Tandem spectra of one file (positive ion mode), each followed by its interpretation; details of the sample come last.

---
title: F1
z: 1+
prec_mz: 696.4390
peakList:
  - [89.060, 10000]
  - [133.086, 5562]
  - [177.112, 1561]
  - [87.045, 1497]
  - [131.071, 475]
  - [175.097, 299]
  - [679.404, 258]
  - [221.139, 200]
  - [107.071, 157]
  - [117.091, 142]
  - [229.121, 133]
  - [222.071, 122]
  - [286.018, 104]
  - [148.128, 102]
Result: [M+NH4]+ of C30H62O16, probably HO-PEG15-OH, OCCOCCOCCOCCOCCOCCOCCOCCOCCOCCOCCOCCOCCOCCOCCO. Estimated probability 0.89. Retention time: 265 s.
Fragment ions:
  87.045 C4H7O2+
  89.060 C4H9O2+ (*CCOCCO)
  131.071 C6H11O3+
  133.086 C6H13O3+ (*CCOCCOCCO)
  177.112 C8H17O4+ (*CCOCCOCCOCCO)
Possible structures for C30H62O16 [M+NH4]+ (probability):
  HO-PEG15-OH, OCCOCCOCCOCCOCCOCCOCCOCCOCCOCCOCCOCCOCCOCCOCCO, p=0.89
  not listed, p=0.11

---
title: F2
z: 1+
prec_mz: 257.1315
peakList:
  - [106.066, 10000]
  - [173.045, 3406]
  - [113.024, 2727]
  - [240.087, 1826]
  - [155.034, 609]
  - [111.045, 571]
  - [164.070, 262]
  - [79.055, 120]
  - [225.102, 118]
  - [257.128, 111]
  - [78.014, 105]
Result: Fragments with one fitting formula: 111.045 C6H7O2+, 106.066 C7H8N+. Retention time: 262 s.

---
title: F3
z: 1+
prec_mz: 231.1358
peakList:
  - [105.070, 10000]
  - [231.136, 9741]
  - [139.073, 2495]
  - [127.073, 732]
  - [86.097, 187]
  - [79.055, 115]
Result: [M+H]+ of C11H14N6; best candidate, uncertain: 2-N-[(2-methylphenyl)methyl]-1,3,5-triazine-2,4,6-triamine, Cc1ccccc1CNc1nc(N)nc(N)n1. Class: Benzene and substituted derivatives. Estimated probability 0.51. Retention time: 232 s.
Possible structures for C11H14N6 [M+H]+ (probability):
  2-N-[(2-methylphenyl)methyl]-1,3,5-triazine-2,4,6-triamine, Cc1ccccc1CNc1nc(N)nc(N)n1, p=0.51
  2-N-[(4-methylphenyl)methyl]-1,3,5-triazine-2,4,6-triamine, Cc1ccc(CNc2nc(N)nc(N)n2)cc1, p=0.04
  not listed, p=0.45

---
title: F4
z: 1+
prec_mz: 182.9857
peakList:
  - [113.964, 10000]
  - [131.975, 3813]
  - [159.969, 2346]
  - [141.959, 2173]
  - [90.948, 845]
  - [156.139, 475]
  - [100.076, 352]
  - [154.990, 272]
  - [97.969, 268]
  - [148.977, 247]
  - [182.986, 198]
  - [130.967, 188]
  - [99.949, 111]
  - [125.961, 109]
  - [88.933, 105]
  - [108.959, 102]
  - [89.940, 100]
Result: Likely inorganic or metal-containing ion. Estimated probability 0.80. Retention time: 278 s.

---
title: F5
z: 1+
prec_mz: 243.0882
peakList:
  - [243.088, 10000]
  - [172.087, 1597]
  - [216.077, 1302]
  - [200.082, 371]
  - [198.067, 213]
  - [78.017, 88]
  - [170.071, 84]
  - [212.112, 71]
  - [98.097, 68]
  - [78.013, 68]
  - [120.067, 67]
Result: [M+H]+ of C12H10N4O2, probably lumichrome, Cc1cc2nc3[nH]c(=O)[nH]c(=O)c3nc2cc1C. Estimated probability 0.76. Retention time: 269 s.
Fragment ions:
  170.071 C10H8N3+ loss of C2H3NO2
  172.087 C10H10N3+ loss of C2HNO2
  198.067 C11H8N3O+ loss of CH3NO
  200.082 C11H10N3O+ loss of HNCO
  216.077 C11H10N3O2+ loss of HCN
  243.088 precursor
Possible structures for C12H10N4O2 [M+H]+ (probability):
  lumichrome, Cc1cc2nc3[nH]c(=O)[nH]c(=O)c3nc2cc1C, p=0.76
  not listed, p=0.24

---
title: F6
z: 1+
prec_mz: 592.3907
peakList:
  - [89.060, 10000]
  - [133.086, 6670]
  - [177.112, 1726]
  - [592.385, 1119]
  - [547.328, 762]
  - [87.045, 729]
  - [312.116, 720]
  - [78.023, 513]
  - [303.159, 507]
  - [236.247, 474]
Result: Likely formula C26H54O13 ([M+NH4]+, ion C26H58NO13+). Estimated probability 0.76. Retention time: 243 s.
Fragment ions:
  87.045 C4H7O2+
  89.060 C4H9O2+
  133.086 C6H13O3+
  177.112 C8H17O4+
  303.159 C18H23O4+
  592.385 precursor
Possible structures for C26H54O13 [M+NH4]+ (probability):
  CCOCCOCCOCCOCCOCCOCCOCCOCCOCCOCCOCCOCCO, p=0.43
  OCCOCCOCCOCCOCCOCCCCOCCOCCOCCOCCOCCOCCO, p=0.05
  not listed, p=0.52

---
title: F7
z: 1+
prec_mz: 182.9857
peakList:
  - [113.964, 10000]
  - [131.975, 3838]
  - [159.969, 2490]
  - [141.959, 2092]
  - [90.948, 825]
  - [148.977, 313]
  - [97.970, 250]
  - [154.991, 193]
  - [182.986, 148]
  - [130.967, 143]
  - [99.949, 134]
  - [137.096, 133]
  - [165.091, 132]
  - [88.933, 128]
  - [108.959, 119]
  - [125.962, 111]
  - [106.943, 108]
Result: Likely inorganic or metal-containing ion. Estimated probability 0.80. Retention time: 242 s.

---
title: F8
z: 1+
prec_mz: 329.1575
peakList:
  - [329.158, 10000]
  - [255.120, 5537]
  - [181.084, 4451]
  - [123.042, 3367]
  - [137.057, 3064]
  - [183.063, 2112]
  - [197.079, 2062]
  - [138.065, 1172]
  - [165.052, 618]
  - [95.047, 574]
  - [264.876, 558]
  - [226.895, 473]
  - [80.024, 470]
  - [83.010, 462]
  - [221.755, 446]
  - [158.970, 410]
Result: Likely formula C14H26O7 ([M+Na]+, ion C14H26NaO7+). Estimated probability 0.81. Retention time: 251 s.
Fragment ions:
  83.010 C2H4NaO2+
  95.047 C4H8NaO+
  123.042 C5H8NaO2+
  137.057 C6H10NaO2+ loss of C8H16O5
  165.052 C7H10NaO3+ loss of C7H16O4
  181.084 C8H14NaO3+ loss of C6H12O4
  183.063 C7H12NaO4+ loss of C7H14O3
  197.079 C8H14NaO4+ loss of C6H12O3
  255.120 C11H20NaO5+ loss of C3H6O2
  329.158 precursor

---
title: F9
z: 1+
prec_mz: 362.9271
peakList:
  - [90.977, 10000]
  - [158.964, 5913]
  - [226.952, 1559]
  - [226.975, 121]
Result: Probably not a sample metabolite as such: salt cluster ion, C5H5O10Na6+. Estimated probability 0.94. Retention time: 230 s.

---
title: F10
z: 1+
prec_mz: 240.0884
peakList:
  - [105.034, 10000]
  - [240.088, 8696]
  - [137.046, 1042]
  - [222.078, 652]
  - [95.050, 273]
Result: [M+H]+ of C12H9N5O, probably N-(7H-purin-6-yl)benzamide, O=C(Nc1ncnc2nc[nH]c12)c1ccccc1. Estimated probability 0.71. Retention time: 230 s.
Fragment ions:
  105.034 C7H5O+ benzoyl
  137.046 C5H5N4O+ loss of C7H5N
  222.078 C12H8N5+ loss of H2O
  240.088 precursor
Possible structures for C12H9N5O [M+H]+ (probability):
  N-(7H-purin-6-yl)benzamide, O=C(Nc1ncnc2nc[nH]c12)c1ccccc1, p=0.71
  not listed, p=0.29

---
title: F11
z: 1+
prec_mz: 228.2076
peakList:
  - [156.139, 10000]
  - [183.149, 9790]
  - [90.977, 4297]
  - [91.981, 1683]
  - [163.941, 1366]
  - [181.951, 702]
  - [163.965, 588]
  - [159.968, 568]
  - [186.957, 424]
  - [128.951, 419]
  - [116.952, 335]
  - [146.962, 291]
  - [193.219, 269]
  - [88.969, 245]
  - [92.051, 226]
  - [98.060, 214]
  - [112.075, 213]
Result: Likely inorganic or metal-containing ion. A better scan would help confirm this. Estimated probability 0.78. Retention time: 274 s.

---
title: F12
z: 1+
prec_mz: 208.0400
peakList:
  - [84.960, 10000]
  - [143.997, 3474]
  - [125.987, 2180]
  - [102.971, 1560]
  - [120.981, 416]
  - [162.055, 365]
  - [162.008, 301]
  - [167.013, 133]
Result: Probably not a sample metabolite as such: calcium adduct ion, CaC7H10N3O2+. Estimated probability 0.80. Retention time: 236 s.

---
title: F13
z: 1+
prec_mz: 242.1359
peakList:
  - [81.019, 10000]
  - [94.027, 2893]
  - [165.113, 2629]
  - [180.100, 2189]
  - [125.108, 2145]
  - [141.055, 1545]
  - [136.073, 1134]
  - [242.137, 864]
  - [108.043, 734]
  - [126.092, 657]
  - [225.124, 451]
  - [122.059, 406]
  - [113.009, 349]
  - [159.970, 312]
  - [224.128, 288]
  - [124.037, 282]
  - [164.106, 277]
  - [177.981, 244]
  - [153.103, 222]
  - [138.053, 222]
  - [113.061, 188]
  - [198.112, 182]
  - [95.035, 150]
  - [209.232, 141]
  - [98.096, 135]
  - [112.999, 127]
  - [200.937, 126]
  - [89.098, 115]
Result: Fragments with one fitting formula: 165.113 C7H17O4+. Retention time: 245 s.

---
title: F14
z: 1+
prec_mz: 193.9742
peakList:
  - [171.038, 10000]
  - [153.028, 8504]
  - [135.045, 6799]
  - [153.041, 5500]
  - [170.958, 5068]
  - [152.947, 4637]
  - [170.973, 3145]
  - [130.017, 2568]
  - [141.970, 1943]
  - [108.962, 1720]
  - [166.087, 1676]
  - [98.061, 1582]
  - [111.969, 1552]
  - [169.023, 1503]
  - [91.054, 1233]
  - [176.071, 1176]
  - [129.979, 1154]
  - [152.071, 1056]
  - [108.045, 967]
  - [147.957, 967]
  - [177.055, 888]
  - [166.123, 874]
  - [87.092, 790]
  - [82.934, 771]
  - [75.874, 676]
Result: Unknown. Retention time: 240 s.

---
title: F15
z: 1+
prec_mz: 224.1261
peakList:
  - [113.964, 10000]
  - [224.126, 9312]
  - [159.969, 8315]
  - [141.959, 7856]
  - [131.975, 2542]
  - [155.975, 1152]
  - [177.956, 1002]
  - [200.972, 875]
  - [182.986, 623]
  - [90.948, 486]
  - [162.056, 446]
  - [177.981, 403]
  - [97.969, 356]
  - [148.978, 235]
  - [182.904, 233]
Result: Likely inorganic or metal-containing ion. Estimated probability 0.80. Retention time: 245 s.

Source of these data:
Source: Mus musculus
Acquired on: Q Exactive
Study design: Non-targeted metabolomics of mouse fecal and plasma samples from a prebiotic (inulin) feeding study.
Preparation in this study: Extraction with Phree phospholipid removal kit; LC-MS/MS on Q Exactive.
Extract: Phree phospholipid removal kit
Treatment: inulin prebiotic
Material: plasma
Project: Plasma and Fecal Samples
Keywords: metabolomics, plasma
Repository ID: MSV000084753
